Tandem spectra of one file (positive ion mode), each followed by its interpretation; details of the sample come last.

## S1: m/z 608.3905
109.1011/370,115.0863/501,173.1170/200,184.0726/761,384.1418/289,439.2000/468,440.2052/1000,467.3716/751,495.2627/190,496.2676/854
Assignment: Assigned ions: 496.2676 C22H43NO9P+, 467.3716 C28H51O5+, 384.1418 C14H27NO9P+, 184.0726 C5H15NO4P+, 173.1170 C9H17O3+, 109.1011 C8H13+. Composition C30H59NO9P+; not identified further. Retention time: 1337 s.

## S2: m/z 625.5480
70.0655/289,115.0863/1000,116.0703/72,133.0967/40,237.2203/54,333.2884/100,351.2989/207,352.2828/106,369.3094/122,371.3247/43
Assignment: Main product ions: 115.0863 C5H11N2O+, 70.0655 C4H8N+. Tentatively CCCCCCCCCCCCCCCC(=O)OC(CCCCCCCCCCCCC)CC(=O)NC(CCCN)C(=O)O or a related isomer (C37H72N2O5, [M+H]+). Class: Carboxylic acids and derivatives. Retention time: 1340 s.
Chance of each structure for C37H72N2O5 [M+H]+: CCCCCCCCCCCCCCCC(=O)OC(CCCCCCCCCCCCC)CC(=O)NC(CCCN)C(=O)O 42% | CCCCCCCCCCCCCCCC(=O)OC(CCCCCCCC)CCCCCCC(=O)NC(CCCN)C(=O)O 4% | none of these 54%

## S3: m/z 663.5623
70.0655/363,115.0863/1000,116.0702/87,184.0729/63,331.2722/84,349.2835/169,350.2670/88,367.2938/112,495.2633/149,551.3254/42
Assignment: Assigned ions: 367.2938 C21H39N2O3+, 349.2835 C21H37N2O2+, 115.0863 C5H11N2O+, 70.0655 C4H8N+. Tentatively CCCCCCC=CC(CCCCCCC(=O)NC(CCCN)C(=O)O)OC(=O)CCCCCCCC=CCCCCCCCCC or a related isomer (C40H74N2O5, [M+H]+). Retention time: 1341 s.
Chance of each structure for C40H74N2O5 [M+H]+: CCCCCCC=CC(CCCCCCC(=O)NC(CCCN)C(=O)O)OC(=O)CCCCCCCC=CCCCCCCCCC 41% | CCCC=CCC=CCCCCCCCC(=O)OC(CCCCCCCCCC)CCCCCCCC(=O)NC(CCCN)C(=O)O 3% | CCCCCCC=CCC=CCCCCCCCCCC(=O)OC(CCCCCC)CCCCCCC(=O)NC(CCCN)C(=O)O 3% | none of these 53%

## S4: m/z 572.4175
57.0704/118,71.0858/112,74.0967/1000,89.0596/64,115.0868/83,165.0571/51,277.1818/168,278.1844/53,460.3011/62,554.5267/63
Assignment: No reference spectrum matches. Formula: undetermined. Small ions: 115.0868 C5H11N2O+, 89.0596 C4H9O2+, 74.0967 C4H12N+, 71.0858 C5H11+. Retention time: 1341 s.

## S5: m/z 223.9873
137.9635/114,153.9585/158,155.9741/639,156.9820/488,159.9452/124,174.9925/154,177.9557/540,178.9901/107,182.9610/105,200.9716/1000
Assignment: Likely inorganic or metal-containing ion. Retention time: 1347 s.

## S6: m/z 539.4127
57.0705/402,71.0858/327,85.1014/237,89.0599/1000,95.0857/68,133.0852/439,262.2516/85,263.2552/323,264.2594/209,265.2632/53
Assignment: Fragments: 133.0852 C6H13O3+, 89.0599 C4H9O2+, 57.0705 C4H9+. Tentatively Octaethylene glycol monododecyl ether, CCCCCCCCCCCCOCCOCCOCCOCCOCCOCCOCCOCCO or a related isomer (C28H58O9, [M+H]+). Retention time: 1349 s.
Chance of each structure for C28H58O9 [M+H]+: Octaethylene glycol monododecyl ether, CCCCCCCCCCCCOCCOCCOCCOCCOCCOCCOCCOCCO 69% | none of these 31%

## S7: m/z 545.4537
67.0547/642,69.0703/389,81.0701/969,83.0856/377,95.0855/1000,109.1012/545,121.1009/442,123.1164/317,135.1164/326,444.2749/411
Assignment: Fragment formulas: 121.1009 C9H13+, 109.1012 C8H13+, 95.0855 C7H11+, 81.0701 C6H9+, 69.0703 C5H9+, 67.0547 C5H7+. Ion formula probably C35H61O4+. Retention time: 1350 s.

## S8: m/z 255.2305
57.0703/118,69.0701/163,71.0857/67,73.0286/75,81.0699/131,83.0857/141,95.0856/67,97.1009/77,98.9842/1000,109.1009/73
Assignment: Assigned ions: 97.1009 C7H13+, 83.0857 C6H11+, 81.0699 C6H9+, 73.0286 C3H5O2+, 69.0701 C5H9+, 57.0703 C4H9+. Composition C16H31O2+; not identified further. Much of the strong signal is not assigned to this ion. Retention time: 1351 s.

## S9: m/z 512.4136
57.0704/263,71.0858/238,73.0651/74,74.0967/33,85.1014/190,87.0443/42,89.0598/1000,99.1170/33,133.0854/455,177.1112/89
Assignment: Peaks explained: 133.0854 C6H13O3+, 89.0598 C4H9O2+, 71.0858 C5H11+, 57.0704 C4H9+. Tentatively Dodecylheptaglycol, CCCCCCCCCCCCOCCOCCOCCOCCOCCOCCOCCO or a related isomer (C26H54O8, [M+NH4]+). Class: Organooxygen compounds. Retention time: 1355 s.
Chance of each structure for C26H54O8 [M+NH4]+: Dodecylheptaglycol, CCCCCCCCCCCCOCCOCCOCCOCCOCCOCCOCCO 54% | none of these 46%

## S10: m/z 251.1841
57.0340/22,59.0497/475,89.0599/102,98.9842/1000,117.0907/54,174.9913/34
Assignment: Composition C12H27O5+; not identified further. Much of the strong signal is not assigned to this ion. Retention time: 1356 s.

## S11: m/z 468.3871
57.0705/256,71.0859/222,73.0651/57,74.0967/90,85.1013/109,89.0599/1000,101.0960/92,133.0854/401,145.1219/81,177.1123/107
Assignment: Main product ions: 85.1013 C6H13+, 71.0859 C5H11+, 57.0705 C4H9+. Tentatively Hexaethylene glycol monododecyl ether, CCCCCCCCCCCCOCCOCCOCCOCCOCCOCCO or a related isomer (C24H50O7, [M+NH4]+). Class: Organooxygen compounds. Retention time: 1357 s.
Chance of each structure for C24H50O7 [M+NH4]+: Hexaethylene glycol monododecyl ether, CCCCCCCCCCCCOCCOCCOCCOCCOCCOCCO 55% | none of these 45%

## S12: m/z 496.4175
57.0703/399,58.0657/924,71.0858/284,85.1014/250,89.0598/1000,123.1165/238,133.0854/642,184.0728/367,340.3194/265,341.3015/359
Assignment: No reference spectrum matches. Formula: undetermined. Small ions: 133.0854 C6H13O3+, 123.1165 C9H15+, 89.0598 C4H9O2+, 85.1014 C6H13+, 71.0858 C5H11+, 57.0703 C4H9+. Retention time: 1359 s.

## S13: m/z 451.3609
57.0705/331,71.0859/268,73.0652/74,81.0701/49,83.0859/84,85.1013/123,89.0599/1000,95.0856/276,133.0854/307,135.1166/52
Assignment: Fragment formulas: 95.0856 C7H11+, 71.0859 C5H11+, 57.0705 C4H9+. Tentatively Hexaethylene glycol monododecyl ether, CCCCCCCCCCCCOCCOCCOCCOCCOCCOCCO or a related isomer (C24H50O7, [M+H]+). Retention time: 1359 s.
Chance of each structure for C24H50O7 [M+H]+: Hexaethylene glycol monododecyl ether, CCCCCCCCCCCCOCCOCCOCCOCCOCCOCCO 54% | none of these 46%

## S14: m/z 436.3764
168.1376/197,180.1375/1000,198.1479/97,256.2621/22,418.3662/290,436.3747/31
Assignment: Peaks explained: 418.3662 C27H48NO2+, 180.1375 C11H18NO+. Probably Cer 27:3;O2, C27H49NO3, as [M+H]+. Retention time: 1361 s.

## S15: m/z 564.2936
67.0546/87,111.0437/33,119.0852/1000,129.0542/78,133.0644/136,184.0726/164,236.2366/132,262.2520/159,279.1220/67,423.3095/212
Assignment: Assigned ions: 262.2520 C18H32N+, 236.2366 C16H30N+, 133.0644 C9H9O+, 119.0852 C9H11+. Ion formula probably C33H42NO7+. Retention time: 1362 s.

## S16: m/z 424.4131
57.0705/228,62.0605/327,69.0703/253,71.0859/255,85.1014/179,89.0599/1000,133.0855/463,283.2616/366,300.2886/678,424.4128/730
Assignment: Fragments: 300.2886 C18H38NO2+, 85.1014 C6H13+, 71.0859 C5H11+, 69.0703 C5H9+, 62.0605 C2H8NO+, 57.0705 C4H9+. Ion formula probably C27H54NO2+. Retention time: 1363 s.

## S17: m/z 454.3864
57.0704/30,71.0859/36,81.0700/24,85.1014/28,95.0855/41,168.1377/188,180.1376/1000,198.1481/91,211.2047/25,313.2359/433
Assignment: Fragment formulas: 313.2359 C18H33O4+, 180.1376 C11H18NO+. Ion formula probably C27H52NO4+. Retention time: 1364 s.

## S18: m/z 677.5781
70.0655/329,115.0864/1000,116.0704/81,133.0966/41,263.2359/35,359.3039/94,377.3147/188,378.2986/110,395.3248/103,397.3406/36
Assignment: Ion C41H77N2O5+, likely [M+H]+ of C41H76N2O5; structure open. Class: Carboxylic acids and derivatives. Retention time: 1365 s.
Chance of each structure for C41H76N2O5 [M+H]+: CCCCCCCCC=CCCCCCCCC(=O)OC(C=CCCCCCCCC)CCCCCCC(=O)NC(CCCN)C(=O)O 6% | CCCCCCCCC=CCCCCCCCC(=O)OC(CCCCCC=CCCCCCCCC)CC(=O)NC(CCCN)C(=O)O (in silico) 5% | none of these 89%

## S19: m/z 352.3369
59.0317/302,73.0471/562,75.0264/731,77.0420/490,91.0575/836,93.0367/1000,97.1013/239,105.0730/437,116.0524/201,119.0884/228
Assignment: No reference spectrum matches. Formula: undetermined. Small ions: 97.1013 C7H13+. Retention time: 1367 s.

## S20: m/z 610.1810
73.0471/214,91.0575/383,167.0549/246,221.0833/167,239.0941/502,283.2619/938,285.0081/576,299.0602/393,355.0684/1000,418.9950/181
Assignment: Likely siloxane background ion. Retention time: 1367 s.

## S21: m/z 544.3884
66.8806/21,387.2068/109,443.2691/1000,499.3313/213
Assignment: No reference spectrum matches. Formula candidates: C33H55NO3P+ 0.10. Losses from the precursor: C2H7N to 499.3313. Retention time: 1369 s.

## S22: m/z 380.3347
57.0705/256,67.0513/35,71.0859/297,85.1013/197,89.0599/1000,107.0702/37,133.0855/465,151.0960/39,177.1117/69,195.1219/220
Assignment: Main product ions: 195.1219 C8H19O5+, 71.0859 C5H11+, 57.0705 C4H9+. [M+NH4]+ of C20H42O5; probably 3,6,9,12-Tetraoxatetracosan-1-ol, CCCCCCCCCCCCOCCOCCOCCOCCO or a near isomer. Class: Organooxygen compounds. Retention time: 1369 s.
Chance of each structure for C20H42O5 [M+NH4]+: 3,6,9,12-Tetraoxatetracosan-1-ol, CCCCCCCCCCCCOCCOCCOCCOCCO 81% | 2-[2-[2-[2-(5-methylundecoxy)ethoxy]ethoxy]ethoxy]ethanol, CCCCCCC(C)CCCCOCCOCCOCCOCCO 5% | none of these 14%

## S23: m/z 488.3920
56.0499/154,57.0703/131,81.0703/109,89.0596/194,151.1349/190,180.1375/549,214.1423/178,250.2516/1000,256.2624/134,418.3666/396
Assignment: Ion formula probably C27H54NO6+. The call may need more than this one scan. Retention time: 1371 s.

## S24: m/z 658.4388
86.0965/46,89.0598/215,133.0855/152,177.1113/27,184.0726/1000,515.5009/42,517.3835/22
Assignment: Fragments: 184.0726 C5H15NO4P+, 86.0965 C5H12N+. Ion formula probably C35H65NO8P+. Class: Glycerophospholipids. Retention time: 1371 s.

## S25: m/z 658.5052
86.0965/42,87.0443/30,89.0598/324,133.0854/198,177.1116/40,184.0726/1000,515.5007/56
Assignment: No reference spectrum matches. Formula: undetermined. Small ions: 133.0854 C6H13O3+, 89.0598 C4H9O2+. Retention time: 1372 s.

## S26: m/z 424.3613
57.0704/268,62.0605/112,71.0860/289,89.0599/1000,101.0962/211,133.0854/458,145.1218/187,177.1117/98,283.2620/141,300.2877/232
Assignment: Fragments: 145.1218 C8H17O2+, 101.0962 C6H13O+, 71.0860 C5H11+, 57.0704 C4H9+. Tentatively Laureth-5, CCCCCCCCCCCCOCCOCCOCCOCCOCCO or a related isomer (C22H46O6, [M+NH4]+). Class: Organooxygen compounds. Retention time: 1375 s.
Chance of each structure for C22H46O6 [M+NH4]+: Laureth-5, CCCCCCCCCCCCOCCOCCOCCOCCOCCO 34% | CCCCCC(C)CCCCCOCCOCCOCCOCCOCCO 5% | CCCCCCCC(CCCC)OCCOCCOCCOCCOCCO 4% | CCCCC(C)CCCCCCOCCOCCOCCOCCOCCO 3% | CCCCC(CC)CCCCCOCCOCCOCCOCCOCCO 3% | none of these 51%

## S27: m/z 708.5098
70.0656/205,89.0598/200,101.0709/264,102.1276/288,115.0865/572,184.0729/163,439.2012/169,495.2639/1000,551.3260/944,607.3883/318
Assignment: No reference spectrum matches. Formula: undetermined. Small ions: 115.0865 C5H11N2O+, 102.1276 C6H16N+, 101.0709 C4H9N2O+, 89.0598 C4H9O2+. Retention time: 1376 s.

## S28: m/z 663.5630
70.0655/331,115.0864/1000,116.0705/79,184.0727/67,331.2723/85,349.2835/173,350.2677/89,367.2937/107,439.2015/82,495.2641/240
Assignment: Fragment formulas: 367.2937 C21H39N2O3+, 349.2835 C21H37N2O2+, 115.0864 C5H11N2O+, 70.0655 C4H8N+. Tentatively CCCCCCC=CC(CCCCCCC(=O)NC(CCCN)C(=O)O)OC(=O)CCCCCCCC=CCCCCCCCCC or a related isomer (C40H74N2O5, [M+H]+). Retention time: 1376 s.
Chance of each structure for C40H74N2O5 [M+H]+: CCCCCCC=CC(CCCCCCC(=O)NC(CCCN)C(=O)O)OC(=O)CCCCCCCC=CCCCCCCCCC 41% | CCCC=CCC=CCCCCCCCC(=O)OC(CCCCCCCCCC)CCCCCCCC(=O)NC(CCCN)C(=O)O 3% | CCCCCCC=CCC=CCCCCCCCCCC(=O)OC(CCCCCC)CCCCCCC(=O)NC(CCCN)C(=O)O 3% | none of these 53%

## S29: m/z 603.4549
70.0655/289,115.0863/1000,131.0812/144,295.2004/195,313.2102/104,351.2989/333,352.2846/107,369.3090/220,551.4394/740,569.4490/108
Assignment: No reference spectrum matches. Formula: undetermined. Small ions: 131.0812 C5H11N2O2+, 115.0863 C5H11N2O+, 70.0655 C4H8N+. Retention time: 1377 s.

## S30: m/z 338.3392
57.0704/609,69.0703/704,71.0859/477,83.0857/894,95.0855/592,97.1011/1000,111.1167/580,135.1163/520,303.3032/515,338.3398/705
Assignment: Assigned ions: 111.1167 C8H15+, 97.1011 C7H13+, 95.0855 C7H11+, 83.0857 C6H11+, 69.0703 C5H9+, 57.0704 C4H9+. Ion C22H44NO+, likely [M+H]+ of C22H43NO; structure open. Class: Fatty Acyls. Retention time: 1377 s.

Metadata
Organism: Polaribacter porphyrae
Mass spectrometer: Q Exactive Plus
Preparation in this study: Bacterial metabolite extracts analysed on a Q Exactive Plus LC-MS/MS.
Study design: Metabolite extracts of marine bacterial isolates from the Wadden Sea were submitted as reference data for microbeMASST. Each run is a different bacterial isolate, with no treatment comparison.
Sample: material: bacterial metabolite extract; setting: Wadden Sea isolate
Title: microbeMASST submission MPI Bremen
Accession: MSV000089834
